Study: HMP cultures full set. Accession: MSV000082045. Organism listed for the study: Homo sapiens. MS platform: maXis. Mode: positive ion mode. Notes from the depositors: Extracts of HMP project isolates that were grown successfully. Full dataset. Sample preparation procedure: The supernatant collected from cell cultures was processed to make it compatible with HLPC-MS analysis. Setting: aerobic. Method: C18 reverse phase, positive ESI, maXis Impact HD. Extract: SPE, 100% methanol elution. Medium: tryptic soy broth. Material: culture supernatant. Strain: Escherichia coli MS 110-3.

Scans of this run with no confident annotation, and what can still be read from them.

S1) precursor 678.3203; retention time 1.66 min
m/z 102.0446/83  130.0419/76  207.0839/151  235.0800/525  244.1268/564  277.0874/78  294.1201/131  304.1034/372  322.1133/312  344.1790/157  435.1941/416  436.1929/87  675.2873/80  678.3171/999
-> Best ion formula, uncertain: C29H44N9O10+. A better scan would help confirm this. Estimated probability 0.82.
Annotated peaks: 678.3171: C29H44N9O10+ precursor | 235.0800: C9H15O7+ | 130.0419: C9H6O+•

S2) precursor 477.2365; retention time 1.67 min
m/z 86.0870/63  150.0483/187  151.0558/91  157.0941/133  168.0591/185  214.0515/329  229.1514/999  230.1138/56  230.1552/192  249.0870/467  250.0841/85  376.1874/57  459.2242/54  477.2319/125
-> Best ion formula, uncertain: C20H37N4O7S+. A better scan would help confirm this.

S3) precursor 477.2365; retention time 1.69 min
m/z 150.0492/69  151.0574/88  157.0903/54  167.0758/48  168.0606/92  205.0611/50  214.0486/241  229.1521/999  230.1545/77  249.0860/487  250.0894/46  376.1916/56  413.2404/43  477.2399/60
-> C20H37N4O7S+; most likely C20H36N4O7S as [M+H]+. No structure assigned. Some main peaks are unassigned, so the spectrum may be mixed.

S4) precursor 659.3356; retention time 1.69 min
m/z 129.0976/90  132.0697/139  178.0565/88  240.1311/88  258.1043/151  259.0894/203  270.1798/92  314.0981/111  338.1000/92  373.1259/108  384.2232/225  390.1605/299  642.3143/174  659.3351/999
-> C27H47N8O11+; most likely C27H46N8O11 as [M+H]+. No structure assigned. A better scan would help confirm this. Estimated probability 0.86.
Annotated peaks: 659.3351: C27H47N8O11+ precursor | 390.1605: C14H24N5O8+ | 373.1259: C15H21N2O9+ | 270.1798: C13H24N3O3+ | 258.1043: C5H16N5O7+

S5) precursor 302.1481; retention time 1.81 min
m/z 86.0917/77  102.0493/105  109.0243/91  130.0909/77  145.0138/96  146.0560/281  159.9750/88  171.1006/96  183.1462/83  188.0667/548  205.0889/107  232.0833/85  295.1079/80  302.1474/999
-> Best ion formula, uncertain: C16H20N3O3+. A better scan would help confirm this.

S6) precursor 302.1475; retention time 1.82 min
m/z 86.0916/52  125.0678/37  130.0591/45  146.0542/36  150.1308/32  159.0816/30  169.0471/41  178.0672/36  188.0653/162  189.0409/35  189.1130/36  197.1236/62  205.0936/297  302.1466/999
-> Best ion formula, uncertain: C16H20N3O3+. A better scan would help confirm this.

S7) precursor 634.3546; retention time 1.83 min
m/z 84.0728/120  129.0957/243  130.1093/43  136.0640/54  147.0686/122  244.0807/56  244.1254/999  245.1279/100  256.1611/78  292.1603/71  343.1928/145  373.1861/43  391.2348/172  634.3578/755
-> Best ion formula, uncertain: C30H48N7O8+. A better scan would help confirm this. Estimated probability 0.69.
Annotated peaks: 634.3578: C30H48N7O8+ precursor | 292.1603: C10H22N5O5+ | 256.1611: C7H22N5O5+ | 244.1254: C5H18N5O6+ | 147.0686: C9H9NO+•

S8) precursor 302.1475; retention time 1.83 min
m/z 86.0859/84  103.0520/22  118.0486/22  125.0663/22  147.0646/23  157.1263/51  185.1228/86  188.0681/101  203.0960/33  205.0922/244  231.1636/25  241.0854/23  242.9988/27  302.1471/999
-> Best ion formula, uncertain: C16H20N3O3+. A better scan would help confirm this.

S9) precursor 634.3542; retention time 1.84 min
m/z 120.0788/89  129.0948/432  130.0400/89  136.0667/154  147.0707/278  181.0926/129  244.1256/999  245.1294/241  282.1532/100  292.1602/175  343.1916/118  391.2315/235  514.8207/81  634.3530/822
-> Best ion formula, uncertain: C30H48N7O8+. A better scan would help confirm this. Estimated probability 0.69.
Annotated peaks: 634.3530: C30H48N7O8+ precursor | 292.1602: C10H22N5O5+ | 244.1256: C5H18N5O6+ | 181.0926: C4H13N4O4+ | 130.0400: C7H4N3+

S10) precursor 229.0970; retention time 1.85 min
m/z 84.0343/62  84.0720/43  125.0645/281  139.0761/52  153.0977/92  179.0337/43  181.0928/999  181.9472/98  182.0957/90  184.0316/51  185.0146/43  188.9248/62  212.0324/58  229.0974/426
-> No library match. Formula: undetermined. Precursor loses CH4S to 181.0928. Low-mass fragments fit 139.0761 C8H11O2+.

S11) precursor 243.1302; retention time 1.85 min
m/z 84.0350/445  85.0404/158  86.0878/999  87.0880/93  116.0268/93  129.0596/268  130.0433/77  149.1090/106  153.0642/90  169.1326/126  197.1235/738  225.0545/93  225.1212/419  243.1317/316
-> Best ion formula, uncertain: C6H19N4O6+. May be an in-source fragment. Some main peaks are unassigned, so the spectrum may be mixed.

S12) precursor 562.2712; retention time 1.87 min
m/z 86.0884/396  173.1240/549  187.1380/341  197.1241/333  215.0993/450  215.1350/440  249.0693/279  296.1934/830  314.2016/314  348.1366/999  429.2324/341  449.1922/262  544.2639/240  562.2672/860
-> C23H40N5O11+; most likely C23H39N5O11 as [M+H]+. No structure assigned. A better scan would help confirm this. Estimated probability 0.85.
Annotated peaks: 562.2672: C23H40N5O11+ precursor | 544.2639: C23H38N5O10+ (loss of H2O) | 449.1922: C22H29N2O8+ (loss of CH11N3O3) | 314.2016: C10H28N5O6+ | 215.0993: C4H15N4O6+ | 197.1241: C5H17N4O4+

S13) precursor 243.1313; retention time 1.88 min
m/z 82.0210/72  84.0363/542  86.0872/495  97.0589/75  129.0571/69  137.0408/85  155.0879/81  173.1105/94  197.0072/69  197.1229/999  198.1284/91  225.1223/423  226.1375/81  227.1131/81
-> Best ion formula, uncertain: C6H19N4O6+. May be an in-source fragment.

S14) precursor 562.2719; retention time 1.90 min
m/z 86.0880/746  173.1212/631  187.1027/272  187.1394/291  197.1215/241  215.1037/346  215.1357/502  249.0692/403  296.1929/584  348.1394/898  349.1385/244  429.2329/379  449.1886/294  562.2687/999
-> C23H40N5O11+; most likely C23H39N5O11 as [M+H]+. No structure assigned. A better scan would help confirm this. Estimated probability 0.77.
Annotated peaks: 562.2687: C23H40N5O11+ precursor | 348.1394: C13H22N3O8+ | 296.1929: C10H26N5O5+ | 215.1037: C9H15N2O4+

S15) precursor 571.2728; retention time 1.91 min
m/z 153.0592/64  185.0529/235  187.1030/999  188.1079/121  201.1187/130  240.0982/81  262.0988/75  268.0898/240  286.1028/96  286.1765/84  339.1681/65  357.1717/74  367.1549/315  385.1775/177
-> C24H39N6O10+; most likely C24H38N6O10 as [M+H]+. No structure assigned.

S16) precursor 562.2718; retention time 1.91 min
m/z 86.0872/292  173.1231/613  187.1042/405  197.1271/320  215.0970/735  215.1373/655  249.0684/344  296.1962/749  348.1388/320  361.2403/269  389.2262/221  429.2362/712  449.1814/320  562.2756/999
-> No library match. Candidate ion formulas, none certain: C32H40N3O4S+ 0.08.

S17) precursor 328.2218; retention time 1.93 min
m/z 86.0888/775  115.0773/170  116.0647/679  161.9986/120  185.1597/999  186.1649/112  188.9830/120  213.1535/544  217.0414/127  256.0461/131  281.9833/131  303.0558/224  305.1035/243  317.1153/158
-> Composition C16H30N3O4+; not identified further. A better scan would help confirm this. Some main peaks are unassigned, so the spectrum may be mixed.

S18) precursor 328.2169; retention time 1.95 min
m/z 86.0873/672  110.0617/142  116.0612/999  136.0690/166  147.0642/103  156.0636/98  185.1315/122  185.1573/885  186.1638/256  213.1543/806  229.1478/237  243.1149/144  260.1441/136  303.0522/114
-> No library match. Formula: undetermined.

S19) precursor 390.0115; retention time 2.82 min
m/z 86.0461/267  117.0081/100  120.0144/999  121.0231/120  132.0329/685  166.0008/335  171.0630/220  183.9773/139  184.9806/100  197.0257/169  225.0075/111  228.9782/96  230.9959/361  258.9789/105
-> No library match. Candidate ion formulas, none certain: C15H11F2KN3O3S+ 0.79. Top candidate: [M+K]+ of C15H11F2N3O3S. Assuming C15H11F2KN3O3S+: peaks explained: 197.0257 C9H9O3S+, 121.0231 C3H6FN2S+.

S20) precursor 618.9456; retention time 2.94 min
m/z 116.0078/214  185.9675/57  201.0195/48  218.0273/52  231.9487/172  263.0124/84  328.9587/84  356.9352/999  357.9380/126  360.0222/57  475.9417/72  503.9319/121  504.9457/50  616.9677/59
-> Likely inorganic or metal-containing ion. A better scan would help confirm this. Estimated probability 0.68.

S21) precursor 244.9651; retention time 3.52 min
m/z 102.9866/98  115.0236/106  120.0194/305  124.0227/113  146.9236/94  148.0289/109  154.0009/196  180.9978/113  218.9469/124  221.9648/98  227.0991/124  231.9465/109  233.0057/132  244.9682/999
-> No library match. Formula: undetermined.

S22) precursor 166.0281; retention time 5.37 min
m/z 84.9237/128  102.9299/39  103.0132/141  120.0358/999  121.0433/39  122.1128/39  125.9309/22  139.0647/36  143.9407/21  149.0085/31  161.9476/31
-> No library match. Candidate ion formulas, none certain: C3H8N3O3S+ 0.10.

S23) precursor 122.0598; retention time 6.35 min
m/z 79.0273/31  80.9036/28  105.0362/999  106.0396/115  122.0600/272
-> Best ion formula, uncertain: C7H8NO+. A better scan would help confirm this.

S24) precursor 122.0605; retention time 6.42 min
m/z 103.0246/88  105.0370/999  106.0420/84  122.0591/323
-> Composition C7H8NO+; not identified further.

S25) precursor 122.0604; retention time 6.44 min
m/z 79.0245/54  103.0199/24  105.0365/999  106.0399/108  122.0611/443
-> Composition C7H8NO+; not identified further.

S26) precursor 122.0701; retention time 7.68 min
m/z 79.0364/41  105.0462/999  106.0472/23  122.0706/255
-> Best ion formula, uncertain: C6H8N3+. A better scan would help confirm this.

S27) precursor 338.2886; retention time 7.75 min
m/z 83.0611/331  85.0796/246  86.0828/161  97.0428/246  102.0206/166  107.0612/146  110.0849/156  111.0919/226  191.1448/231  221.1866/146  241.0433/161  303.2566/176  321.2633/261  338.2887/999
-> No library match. Formula: undetermined. Low-mass fragments fit 111.0919 C6H11N2+, 83.0611 C4H7N2+.

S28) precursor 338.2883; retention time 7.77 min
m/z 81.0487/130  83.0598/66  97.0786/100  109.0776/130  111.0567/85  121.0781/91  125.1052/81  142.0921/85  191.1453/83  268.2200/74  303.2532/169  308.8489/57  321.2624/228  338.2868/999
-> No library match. Formula: undetermined. Precursor loses NH3 to 321.2624. Low-mass fragments fit 83.0598 C4H7N2+.

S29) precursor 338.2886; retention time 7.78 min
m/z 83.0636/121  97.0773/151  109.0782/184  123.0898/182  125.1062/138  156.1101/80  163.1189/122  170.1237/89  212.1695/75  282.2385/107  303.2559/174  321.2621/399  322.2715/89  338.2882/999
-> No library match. Formula: undetermined. Precursor loses NH3 to 321.2621.
